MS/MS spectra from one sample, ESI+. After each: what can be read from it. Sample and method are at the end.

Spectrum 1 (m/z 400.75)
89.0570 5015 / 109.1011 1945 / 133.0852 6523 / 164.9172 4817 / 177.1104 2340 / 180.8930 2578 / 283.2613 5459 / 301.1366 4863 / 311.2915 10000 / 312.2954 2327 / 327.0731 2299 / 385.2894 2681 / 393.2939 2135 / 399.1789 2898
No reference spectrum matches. No confident formula. Fragments with one fitting formula: 109.1011 C8H13+. RT 1275 s.

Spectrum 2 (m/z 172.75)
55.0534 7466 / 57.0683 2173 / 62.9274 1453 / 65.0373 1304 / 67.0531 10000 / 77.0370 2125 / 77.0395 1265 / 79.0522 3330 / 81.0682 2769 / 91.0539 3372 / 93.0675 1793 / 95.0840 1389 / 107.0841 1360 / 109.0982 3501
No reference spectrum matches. No confident formula. RT 1276 s.

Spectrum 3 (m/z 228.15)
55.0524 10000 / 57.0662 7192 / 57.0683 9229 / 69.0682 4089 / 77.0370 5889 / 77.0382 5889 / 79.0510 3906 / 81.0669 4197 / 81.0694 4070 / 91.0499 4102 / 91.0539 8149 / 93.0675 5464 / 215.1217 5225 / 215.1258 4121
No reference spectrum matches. No confident formula. Fragments with one fitting formula: 91.0539 C7H7+, 77.0382 C6H5+. RT 1276 s.

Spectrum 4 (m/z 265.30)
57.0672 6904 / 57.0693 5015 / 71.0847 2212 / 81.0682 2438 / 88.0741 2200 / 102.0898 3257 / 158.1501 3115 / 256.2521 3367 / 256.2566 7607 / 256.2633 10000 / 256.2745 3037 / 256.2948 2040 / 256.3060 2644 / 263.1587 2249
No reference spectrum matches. No confident formula. RT 1276 s.

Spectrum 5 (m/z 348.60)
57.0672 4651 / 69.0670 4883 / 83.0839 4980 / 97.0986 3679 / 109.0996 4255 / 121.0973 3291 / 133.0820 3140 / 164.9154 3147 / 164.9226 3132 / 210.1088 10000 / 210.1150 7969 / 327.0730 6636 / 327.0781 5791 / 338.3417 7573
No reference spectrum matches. No confident formula. Fragments with one fitting formula: 121.0973 C4H13N2O2+. RT 1276 s.

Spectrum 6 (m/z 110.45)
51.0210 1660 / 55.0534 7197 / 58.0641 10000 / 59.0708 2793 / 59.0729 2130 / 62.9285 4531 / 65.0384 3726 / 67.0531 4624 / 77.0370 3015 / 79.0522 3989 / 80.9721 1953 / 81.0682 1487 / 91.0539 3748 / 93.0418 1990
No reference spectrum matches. No confident formula. RT 1276 s.

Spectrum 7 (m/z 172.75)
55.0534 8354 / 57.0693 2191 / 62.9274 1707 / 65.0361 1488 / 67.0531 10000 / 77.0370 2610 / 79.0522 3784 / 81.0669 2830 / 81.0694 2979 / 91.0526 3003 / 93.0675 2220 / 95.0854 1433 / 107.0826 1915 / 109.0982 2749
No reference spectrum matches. No confident formula. RT 1276 s.

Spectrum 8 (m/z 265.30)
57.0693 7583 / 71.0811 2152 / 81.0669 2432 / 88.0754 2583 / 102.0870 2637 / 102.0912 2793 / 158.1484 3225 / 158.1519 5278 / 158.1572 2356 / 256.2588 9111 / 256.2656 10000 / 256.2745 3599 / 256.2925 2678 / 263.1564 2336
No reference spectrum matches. No confident formula. RT 1276 s.

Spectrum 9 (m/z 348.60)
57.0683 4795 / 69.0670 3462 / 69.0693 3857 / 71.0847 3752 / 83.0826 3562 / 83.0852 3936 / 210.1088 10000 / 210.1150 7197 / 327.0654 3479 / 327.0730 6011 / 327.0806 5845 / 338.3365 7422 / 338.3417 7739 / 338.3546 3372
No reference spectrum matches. No confident formula. Fragments with one fitting formula: 83.0852 C6H11+. RT 1277 s.

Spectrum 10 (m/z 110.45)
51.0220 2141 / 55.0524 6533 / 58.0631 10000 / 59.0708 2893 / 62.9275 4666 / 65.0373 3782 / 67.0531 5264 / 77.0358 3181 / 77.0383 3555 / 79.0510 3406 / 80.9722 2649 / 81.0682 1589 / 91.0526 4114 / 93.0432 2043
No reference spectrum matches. No confident formula. RT 1277 s.

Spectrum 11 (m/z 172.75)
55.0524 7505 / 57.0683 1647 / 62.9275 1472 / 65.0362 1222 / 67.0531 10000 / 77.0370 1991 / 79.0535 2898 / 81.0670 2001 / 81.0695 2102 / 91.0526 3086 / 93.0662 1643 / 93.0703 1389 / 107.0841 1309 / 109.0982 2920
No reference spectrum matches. No confident formula. RT 1277 s.

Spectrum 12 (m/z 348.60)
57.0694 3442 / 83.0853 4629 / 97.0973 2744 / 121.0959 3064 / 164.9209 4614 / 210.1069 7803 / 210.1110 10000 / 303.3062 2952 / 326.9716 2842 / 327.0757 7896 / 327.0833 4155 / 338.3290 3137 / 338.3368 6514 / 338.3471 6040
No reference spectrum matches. No confident formula. Fragments with one fitting formula: 83.0853 C6H11+. RT 1277 s.

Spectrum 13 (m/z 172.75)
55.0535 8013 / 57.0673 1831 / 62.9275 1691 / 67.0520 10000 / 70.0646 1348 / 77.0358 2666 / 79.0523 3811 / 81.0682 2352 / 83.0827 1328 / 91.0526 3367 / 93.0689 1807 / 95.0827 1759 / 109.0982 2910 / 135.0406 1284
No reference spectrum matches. No confident formula. RT 1278 s.

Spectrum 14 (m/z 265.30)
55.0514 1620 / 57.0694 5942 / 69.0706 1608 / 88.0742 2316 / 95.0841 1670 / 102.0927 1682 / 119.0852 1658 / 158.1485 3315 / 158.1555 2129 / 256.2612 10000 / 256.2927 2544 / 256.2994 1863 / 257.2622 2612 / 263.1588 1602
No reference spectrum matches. No confident formula. RT 1278 s.

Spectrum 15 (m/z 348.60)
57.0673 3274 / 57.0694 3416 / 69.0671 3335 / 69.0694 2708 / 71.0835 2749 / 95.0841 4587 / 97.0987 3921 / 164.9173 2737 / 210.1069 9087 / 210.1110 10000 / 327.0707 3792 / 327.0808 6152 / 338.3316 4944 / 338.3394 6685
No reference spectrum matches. No confident formula. RT 1278 s.

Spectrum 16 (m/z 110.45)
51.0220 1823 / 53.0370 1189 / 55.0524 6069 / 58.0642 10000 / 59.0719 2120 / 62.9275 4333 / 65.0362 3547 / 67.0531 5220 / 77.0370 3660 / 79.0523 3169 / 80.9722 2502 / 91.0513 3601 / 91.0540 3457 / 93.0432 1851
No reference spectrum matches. No confident formula. RT 1278 s.

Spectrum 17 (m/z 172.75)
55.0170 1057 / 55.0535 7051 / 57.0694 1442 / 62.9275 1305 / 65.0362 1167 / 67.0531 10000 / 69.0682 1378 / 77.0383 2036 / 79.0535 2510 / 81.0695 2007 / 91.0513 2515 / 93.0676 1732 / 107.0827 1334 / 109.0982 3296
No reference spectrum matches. No confident formula. RT 1278 s.

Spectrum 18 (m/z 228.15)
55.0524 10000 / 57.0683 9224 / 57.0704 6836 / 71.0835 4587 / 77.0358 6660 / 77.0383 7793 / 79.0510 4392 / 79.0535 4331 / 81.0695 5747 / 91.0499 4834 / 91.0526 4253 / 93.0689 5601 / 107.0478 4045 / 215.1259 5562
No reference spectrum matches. No confident formula. Fragments with one fitting formula: 81.0695 C6H9+, 77.0383 C6H5+. RT 1278 s.

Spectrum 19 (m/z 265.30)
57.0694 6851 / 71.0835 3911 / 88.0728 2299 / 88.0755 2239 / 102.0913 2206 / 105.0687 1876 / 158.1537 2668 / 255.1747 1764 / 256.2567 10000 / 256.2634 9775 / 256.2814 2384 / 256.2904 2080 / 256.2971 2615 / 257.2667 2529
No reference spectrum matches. No confident formula. RT 1278 s.

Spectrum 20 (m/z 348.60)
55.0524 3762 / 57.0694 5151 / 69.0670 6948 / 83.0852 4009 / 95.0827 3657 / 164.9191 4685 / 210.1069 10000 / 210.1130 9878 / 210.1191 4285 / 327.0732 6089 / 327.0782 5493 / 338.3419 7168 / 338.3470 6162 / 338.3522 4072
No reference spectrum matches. No confident formula. Fragments with one fitting formula: 83.0852 C6H11+. RT 1279 s.

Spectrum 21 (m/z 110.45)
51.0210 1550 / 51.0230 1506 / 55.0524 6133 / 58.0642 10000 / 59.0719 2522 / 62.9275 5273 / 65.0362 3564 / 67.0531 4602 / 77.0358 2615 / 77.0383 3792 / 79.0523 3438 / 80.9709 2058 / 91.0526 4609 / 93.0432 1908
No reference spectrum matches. No confident formula. RT 1279 s.

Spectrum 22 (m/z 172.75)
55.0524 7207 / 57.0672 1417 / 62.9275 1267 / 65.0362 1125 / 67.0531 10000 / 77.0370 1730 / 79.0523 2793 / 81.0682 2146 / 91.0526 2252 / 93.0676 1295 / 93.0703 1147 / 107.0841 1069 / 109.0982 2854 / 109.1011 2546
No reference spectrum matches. No confident formula. RT 1279 s.

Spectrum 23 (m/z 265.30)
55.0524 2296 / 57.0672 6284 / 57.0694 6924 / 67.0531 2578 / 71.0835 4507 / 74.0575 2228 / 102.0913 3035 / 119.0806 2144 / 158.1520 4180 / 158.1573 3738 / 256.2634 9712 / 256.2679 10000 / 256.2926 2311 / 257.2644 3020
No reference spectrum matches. No confident formula. RT 1279 s.

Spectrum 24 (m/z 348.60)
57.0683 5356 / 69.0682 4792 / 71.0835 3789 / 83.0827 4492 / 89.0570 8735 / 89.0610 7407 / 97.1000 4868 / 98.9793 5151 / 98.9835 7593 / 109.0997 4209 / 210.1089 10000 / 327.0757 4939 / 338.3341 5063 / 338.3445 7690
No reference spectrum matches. No confident formula. RT 1279 s.

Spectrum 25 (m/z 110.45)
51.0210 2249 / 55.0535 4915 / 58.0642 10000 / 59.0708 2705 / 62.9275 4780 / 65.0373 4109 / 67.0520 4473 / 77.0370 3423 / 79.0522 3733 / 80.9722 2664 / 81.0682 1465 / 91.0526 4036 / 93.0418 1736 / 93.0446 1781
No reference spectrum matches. No confident formula. RT 1280 s.

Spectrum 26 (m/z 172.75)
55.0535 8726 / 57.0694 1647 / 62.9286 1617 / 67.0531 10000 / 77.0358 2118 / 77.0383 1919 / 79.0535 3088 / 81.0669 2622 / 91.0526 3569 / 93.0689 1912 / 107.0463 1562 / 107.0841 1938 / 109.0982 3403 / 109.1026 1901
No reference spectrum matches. No confident formula. RT 1280 s.

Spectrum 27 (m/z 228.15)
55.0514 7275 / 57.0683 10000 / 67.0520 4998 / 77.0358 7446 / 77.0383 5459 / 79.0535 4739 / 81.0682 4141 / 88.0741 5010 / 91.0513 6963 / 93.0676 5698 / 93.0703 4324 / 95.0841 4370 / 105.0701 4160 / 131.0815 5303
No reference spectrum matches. No confident formula. Fragments with one fitting formula: 105.0701 C8H9+, 93.0703 C7H9+, 77.0383 C6H5+. RT 1280 s.

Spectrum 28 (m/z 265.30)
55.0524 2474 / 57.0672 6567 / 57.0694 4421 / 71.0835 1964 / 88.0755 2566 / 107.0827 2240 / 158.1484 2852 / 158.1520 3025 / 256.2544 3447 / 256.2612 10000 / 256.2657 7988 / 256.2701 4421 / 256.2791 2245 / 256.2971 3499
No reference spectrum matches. No confident formula. RT 1280 s.

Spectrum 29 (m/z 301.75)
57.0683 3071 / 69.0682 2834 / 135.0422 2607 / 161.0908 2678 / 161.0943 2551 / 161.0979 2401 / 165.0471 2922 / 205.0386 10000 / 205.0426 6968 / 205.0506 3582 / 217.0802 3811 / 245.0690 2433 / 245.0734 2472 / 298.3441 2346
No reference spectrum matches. No confident formula. RT 1280 s.

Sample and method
Study organism: Water
Study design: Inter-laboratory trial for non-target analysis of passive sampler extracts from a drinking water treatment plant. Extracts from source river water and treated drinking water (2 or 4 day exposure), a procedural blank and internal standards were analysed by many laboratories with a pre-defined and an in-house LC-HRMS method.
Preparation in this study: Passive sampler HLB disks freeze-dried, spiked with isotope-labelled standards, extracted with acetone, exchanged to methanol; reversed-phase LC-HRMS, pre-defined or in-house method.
Material: river water passive sampler extract
Method: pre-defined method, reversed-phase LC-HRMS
